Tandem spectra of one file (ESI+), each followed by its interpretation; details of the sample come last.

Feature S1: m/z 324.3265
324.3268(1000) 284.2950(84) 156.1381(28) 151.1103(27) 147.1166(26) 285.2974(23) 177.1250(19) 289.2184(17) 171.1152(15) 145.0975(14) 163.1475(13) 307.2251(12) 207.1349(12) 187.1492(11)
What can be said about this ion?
Best ion formula, uncertain: C21H42NO+. RT 5.7 min.
Assigned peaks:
  156.1381: C9H18NO+ loss of C12H24
  284.2950: C18H38NO+ loss of C3H4
  324.3268: precursor

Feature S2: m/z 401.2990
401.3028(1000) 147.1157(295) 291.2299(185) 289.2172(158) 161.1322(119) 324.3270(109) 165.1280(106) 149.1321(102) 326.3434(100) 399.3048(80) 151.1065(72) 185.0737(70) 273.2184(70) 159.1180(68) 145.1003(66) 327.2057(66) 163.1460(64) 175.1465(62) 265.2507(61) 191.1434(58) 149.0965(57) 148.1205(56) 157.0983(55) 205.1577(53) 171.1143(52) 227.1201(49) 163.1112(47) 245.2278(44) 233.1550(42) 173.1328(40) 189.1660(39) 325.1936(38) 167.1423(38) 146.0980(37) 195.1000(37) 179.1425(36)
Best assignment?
By mass alone: 173.1328 C13H17+, 149.0965 C10H13O+. RT 5.5 min.

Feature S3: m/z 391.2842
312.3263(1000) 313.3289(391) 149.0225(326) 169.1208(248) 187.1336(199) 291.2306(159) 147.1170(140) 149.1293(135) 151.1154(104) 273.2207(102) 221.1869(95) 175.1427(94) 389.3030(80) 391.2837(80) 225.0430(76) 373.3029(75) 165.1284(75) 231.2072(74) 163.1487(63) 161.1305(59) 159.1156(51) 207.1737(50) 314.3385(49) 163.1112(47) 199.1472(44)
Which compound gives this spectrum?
The ion is C24H39O4+. Much of the strong signal is not assigned to this ion. RT 5.7 min.

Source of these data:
Mass spectrometer: maXis
Preparation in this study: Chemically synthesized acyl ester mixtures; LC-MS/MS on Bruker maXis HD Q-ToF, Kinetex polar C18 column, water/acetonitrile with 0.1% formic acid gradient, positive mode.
Run type: standard
Material: synthetic acyl ester mixture with fatty acid C19:2
Method: LC-MS/MS, maXis Q-ToF, positive mode
Data set: Synthetic mixtures of acyl esters
